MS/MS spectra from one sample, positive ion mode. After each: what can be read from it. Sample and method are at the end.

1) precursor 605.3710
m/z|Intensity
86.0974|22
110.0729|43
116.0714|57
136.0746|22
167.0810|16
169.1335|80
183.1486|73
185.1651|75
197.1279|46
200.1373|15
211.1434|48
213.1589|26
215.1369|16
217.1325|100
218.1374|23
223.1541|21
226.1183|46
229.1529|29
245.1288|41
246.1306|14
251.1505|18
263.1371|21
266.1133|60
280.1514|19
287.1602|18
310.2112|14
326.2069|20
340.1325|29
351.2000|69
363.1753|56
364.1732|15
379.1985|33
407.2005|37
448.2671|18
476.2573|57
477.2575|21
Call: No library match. Formula: undetermined. Small ions: 116.0714 C5H10NO2+, 86.0974 C5H12N+. Possible markers: 86.0974 (leucine or isoleucine immonium). It comes off at 5.0 min.

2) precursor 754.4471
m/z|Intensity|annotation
169.1328|13|
171.1506|3|
195.1118|3|
197.1283|39|C10H17N2O2+
200.1377|5|
211.1411|3|
213.1263|3|
215.1367|4|
217.1291|7|C8H17N4O3+
229.1539|14|C11H21N2O3+
230.1533|4|
233.1256|3|
244.1295|4|
251.1732|3|
261.1273|4|
263.1381|28|
264.1413|5|
294.1848|6|
296.1953|48|
297.1985|8|
344.1794|3|
360.1912|100|
361.1937|19|
362.1960|4|
367.2705|6|
393.2497|6|
395.2646|15|
396.2664|3|
457.2681|4|
459.2602|4|
464.3242|5|
492.3138|5|
619.8279|4|
622.0270|5|
624.2409|5|
754.4476|14|precursor
Call: C39H60N7O8+; most likely C39H59N7O8 as [M+H]+. No structure assigned. Class: Polypeptides. (p = 0.87). It comes off at 5.0 min.
Possible structures for C39H59N7O8 [M+H]+ (probability): CC(C)C(N)C(=O)N1CCCC1C(=O)NC(C(=O)NC(C(=O)N1CCCC1C(=O)N1CCCC1C(=O)NC(Cc1ccccc1)C(=O)O)C(C)C)C(C)C (in silico) (0.12) | none of these (0.88)

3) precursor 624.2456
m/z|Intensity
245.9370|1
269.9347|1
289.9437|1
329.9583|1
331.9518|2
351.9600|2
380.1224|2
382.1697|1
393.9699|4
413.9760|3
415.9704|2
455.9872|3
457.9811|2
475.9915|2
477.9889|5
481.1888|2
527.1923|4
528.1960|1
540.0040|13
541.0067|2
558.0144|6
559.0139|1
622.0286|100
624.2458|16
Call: Ion formula C29H39N5NaO7S+; adduct and structure open. This ion alone may not settle the call. Much of the strong signal is not assigned to this ion. It comes off at 5.1 min.

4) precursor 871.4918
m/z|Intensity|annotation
141.1062|3|
169.0975|5|C8H13N2O2+
185.1644|4|C10H21N2O+
199.1090|4|C9H15N2O3+
213.1595|17|
215.1375|3|
217.1337|14|C13H17N2O+
227.0999|18|
228.1064|3|
229.1169|5|
245.1275|15|
247.1277|6|
284.1945|7|C9H26N5O5+
288.1694|4|
296.1555|4|
310.2115|3|
316.1635|7|
342.1831|3|
344.1804|100|
345.1830|16|
358.2097|4|
381.2489|3|
386.2440|3|
439.2932|3|
471.2148|6|
491.2497|7|
492.2522|3|
500.3216|7|
528.3164|7|
529.3225|3|
588.3005|44|
589.3072|15|
624.2435|3|
659.3376|14|
868.4855|3|
871.4898|21|precursor
Call: C43H67N8O11+; most likely C43H66N8O11 as [M+H]+. No structure assigned. (p = 0.74). It comes off at 5.1 min.

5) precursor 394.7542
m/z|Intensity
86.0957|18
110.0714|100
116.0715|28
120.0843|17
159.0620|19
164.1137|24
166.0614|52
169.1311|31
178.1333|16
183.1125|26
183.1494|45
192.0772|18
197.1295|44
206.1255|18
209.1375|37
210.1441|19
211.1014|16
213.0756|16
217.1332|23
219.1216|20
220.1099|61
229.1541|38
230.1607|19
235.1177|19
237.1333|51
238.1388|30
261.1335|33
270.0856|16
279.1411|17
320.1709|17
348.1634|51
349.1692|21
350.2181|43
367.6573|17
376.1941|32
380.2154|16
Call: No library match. Formula: undetermined. Small ions: 116.0715 C5H10NO2+, 86.0957 C5H12N+. Possible markers: 86.0957 (leucine or isoleucine immonium). It comes off at 5.1 min.

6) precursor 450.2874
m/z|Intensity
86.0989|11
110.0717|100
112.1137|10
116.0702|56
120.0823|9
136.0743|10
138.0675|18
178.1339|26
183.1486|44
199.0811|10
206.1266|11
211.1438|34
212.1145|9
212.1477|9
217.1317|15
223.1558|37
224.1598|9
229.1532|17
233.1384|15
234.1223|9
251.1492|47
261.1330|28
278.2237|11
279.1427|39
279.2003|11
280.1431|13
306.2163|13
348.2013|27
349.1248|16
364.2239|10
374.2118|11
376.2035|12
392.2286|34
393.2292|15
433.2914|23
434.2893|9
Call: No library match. Formula: undetermined. Small ions: 116.0702 C5H10NO2+, 112.1137 C7H14N+. It comes off at 5.1 min.

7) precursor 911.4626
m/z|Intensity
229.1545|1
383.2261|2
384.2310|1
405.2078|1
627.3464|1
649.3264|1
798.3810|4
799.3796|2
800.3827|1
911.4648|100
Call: Best ion formula, uncertain: C46H64N8NaO10+. (p = 0.66). It comes off at 5.1 min.
Possible structures for C46H64N8O10 [M+Na]+ (probability): CCC(C)C(NC(=O)C1CCCN1C(=O)CNC(=O)C1CCCN1C(=O)C(Cc1ccccc1)NC(=O)C1CCCN1C(=O)C(Cc1ccc(O)cc1)NC(=O)C(N)C(C)C)C(=O)O (0.28) | CC(C)CC(NC(=O)C1CCCN1C(=O)CNC(=O)C1CCCN1C(=O)C(Cc1ccccc1)NC(=O)C1CCCN1C(=O)C(Cc1ccc(O)cc1)NC(=O)C(N)C(C)C)C(=O)O (in silico) (0.04) | none of these (0.68)

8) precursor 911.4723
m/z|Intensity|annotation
217.1355|1|C13H17N2O+
229.1577|1|
383.2292|1|
405.2145|1|
406.2181|1|
649.3367|1|
650.3447|1|
798.3846|5|
799.3915|3|
911.4736|100|precursor
Call: C46H64N8NaO10+; most likely C46H64N8O10 as [M+Na]+. No structure assigned. Class: Carboxylic acids and derivatives. This ion alone may not settle the call. (p = 0.87). It comes off at 5.2 min.

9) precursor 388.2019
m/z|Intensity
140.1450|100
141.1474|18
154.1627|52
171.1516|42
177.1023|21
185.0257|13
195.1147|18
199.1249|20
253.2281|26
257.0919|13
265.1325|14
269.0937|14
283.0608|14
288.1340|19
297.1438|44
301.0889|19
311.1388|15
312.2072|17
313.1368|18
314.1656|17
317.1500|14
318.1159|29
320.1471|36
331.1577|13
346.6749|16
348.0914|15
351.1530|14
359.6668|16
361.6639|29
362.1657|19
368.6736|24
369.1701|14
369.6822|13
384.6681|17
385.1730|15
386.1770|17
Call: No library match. Formula: undetermined. Small ions: 171.1516 C9H19N2O+, 140.1450 C9H18N+. It comes off at 5.2 min.

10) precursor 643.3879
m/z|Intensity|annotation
120.0809|8|C8H10N+
127.0871|21|C6H11N2O+
136.0777|6|C8H10NO+
147.0782|9|C5H11N2O3+
155.0826|46|C7H11N2O2+
156.0844|8|
178.1346|9|C10H16N3+
183.1499|100|C10H19N2O+
184.1545|15|
197.1273|6|
206.1266|9|C6H16N5O3+
211.1447|56|C11H19N2O2+
212.1452|10|
213.1594|6|C11H21N2O2+
217.1349|26|C13H17N2O+
226.1190|10|C10H16N3O3+
229.1559|34|C11H21N2O3+
230.1595|6|
244.1301|28|C10H18N3O4+
245.1296|14|C14H17N2O2+
245.1867|14|C12H25N2O3+
268.1648|9|
274.1561|12|C15H20N3O2+
284.1391|17|
302.1494|17|
319.2137|8|
325.1883|9|C15H25N4O4+
342.2387|63|
343.2419|20|
371.2126|6|C20H27N4O3+
387.2383|11|
399.2023|9|
415.2428|6|
484.2944|12|
512.2910|9|
643.3815|15|precursor
Call: Tentatively CCC(C)C(NC(=O)C1CCCN1C(=O)C(Cc1ccccc1)NC(=O)C1CCCN1C(=O)CN)C(=O)NC(CC(C)C)C(=O)O or a related isomer (C33H50N6O7, [M+H]+). Class: Polypeptides. (p = 0.51). It comes off at 5.2 min.
Possible structures for C33H50N6O7 [M+H]+ (probability): CCC(C)C(NC(=O)C(NC(=O)C1CCCN1C(=O)C(Cc1ccccc1)NC(=O)C1CCCN1C(=O)CN)C(C)CC)C(=O)O (0.09) | CCC(C)C(NC(=O)C1CCCN1C(=O)C(Cc1ccccc1)NC(=O)C1CCCN1C(=O)CN)C(=O)NC(CC(C)C)C(=O)O (0.03) | none of these (0.88)

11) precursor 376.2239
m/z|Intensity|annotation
81.0457|6|C4H5N2+
86.0989|6|
91.0556|10|C7H7+
106.0666|43|C7H8N+
110.0747|17|
116.0685|6|
118.0665|26|C8H8N+
119.0702|10|
120.0817|12|C8H10N+
130.0634|9|
132.0825|11|C9H10N+
136.0741|6|
138.1361|9|
145.1027|9|C11H13+
152.0910|6|C5H14NO4+
174.1281|100|C12H16N+
175.1352|8|C9H19O3+
176.1291|6|C8H18NO3+
202.1213|6|
203.1559|8|C13H19N2+ loss of C7H11NO4
211.1160|6|
211.1362|9|
217.1336|29|C13H17N2O+ loss of C7H13NO3
218.1312|8|
226.0887|6|
231.1505|38|C14H19N2O+ loss of C6H11NO3
233.1294|15|C13H17N2O2+ loss of C7H13NO2
234.1620|8|C13H20N3O+ loss of C7H10O3
261.1595|10|C15H21N2O2+ loss of C5H9NO2
263.1386|44|C14H19N2O3+ loss of C6H11NO
263.1766|7|C15H23N2O2+ loss of C5H7NO2
272.9304|6|
289.1584|9|
324.6623|6|
337.6814|6|
345.1783|7|C19H25N2O4+ loss of CH5N
Call: Best ion formula, uncertain: C20H30N3O4+. Class: Carboxylic acids and derivatives. A better scan would help confirm this. (p = 0.86). It comes off at 5.2 min.

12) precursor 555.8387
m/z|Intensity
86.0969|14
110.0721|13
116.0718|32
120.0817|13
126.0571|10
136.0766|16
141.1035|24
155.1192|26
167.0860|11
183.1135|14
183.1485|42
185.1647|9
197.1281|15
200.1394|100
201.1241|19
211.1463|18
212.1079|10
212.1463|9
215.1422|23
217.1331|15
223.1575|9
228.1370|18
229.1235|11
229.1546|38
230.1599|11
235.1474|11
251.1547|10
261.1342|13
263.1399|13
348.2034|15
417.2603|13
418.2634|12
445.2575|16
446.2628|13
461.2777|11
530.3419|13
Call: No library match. Formula: undetermined. Small ions: 126.0571 C6H8NO2+, 120.0817 C8H10N+, 116.0718 C5H10NO2+, 86.0969 C5H12N+. It comes off at 5.2 min.

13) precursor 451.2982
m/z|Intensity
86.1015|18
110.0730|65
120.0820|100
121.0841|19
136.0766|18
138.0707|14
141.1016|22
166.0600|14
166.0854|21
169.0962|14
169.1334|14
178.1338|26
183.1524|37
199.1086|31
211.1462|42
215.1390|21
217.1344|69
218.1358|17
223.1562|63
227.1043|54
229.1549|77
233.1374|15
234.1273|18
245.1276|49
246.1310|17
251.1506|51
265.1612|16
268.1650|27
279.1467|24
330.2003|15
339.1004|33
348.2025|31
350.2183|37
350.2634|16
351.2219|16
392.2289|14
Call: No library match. Formula: undetermined. Mass differences fit C3H9N to 392.2289. It comes off at 5.3 min.

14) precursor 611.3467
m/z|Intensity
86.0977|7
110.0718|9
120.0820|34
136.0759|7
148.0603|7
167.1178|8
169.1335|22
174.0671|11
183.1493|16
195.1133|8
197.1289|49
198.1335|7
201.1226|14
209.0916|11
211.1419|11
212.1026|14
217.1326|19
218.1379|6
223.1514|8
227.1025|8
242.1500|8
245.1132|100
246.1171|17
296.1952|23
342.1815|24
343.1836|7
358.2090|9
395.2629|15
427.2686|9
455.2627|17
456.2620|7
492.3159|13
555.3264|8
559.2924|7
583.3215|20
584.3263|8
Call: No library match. Formula: undetermined. Mass differences fit C2H4 to 583.3215. Small ions: 86.0977 C5H12N+. It comes off at 5.3 min.

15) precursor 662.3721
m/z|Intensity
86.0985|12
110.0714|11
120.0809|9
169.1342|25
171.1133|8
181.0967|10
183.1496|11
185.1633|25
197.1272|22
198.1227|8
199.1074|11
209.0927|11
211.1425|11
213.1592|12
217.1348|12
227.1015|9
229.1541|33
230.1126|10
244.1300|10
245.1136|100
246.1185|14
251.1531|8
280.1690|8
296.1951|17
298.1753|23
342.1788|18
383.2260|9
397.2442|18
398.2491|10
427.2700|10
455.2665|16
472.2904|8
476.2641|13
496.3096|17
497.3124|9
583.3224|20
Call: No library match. Formula: undetermined. Small ions: 86.0985 C5H12N+. It comes off at 5.3 min.

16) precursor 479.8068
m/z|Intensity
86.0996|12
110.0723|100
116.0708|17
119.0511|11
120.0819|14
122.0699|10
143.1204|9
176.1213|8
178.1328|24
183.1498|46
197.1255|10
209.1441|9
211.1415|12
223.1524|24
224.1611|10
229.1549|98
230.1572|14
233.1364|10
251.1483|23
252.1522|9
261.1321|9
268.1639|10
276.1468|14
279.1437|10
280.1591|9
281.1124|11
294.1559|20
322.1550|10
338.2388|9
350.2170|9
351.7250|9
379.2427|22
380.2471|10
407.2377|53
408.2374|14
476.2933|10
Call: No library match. Formula: undetermined. Small ions: 116.0708 C5H10NO2+. It comes off at 5.3 min.

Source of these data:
Species: Staphylococcus aureus
Mass spectrometer: maxis
Preparation in this study: Untargeted reversed-phase C18 HRLC-MS/MS on a Bruker maxis instrument.
Medium: CA-MHB
Study: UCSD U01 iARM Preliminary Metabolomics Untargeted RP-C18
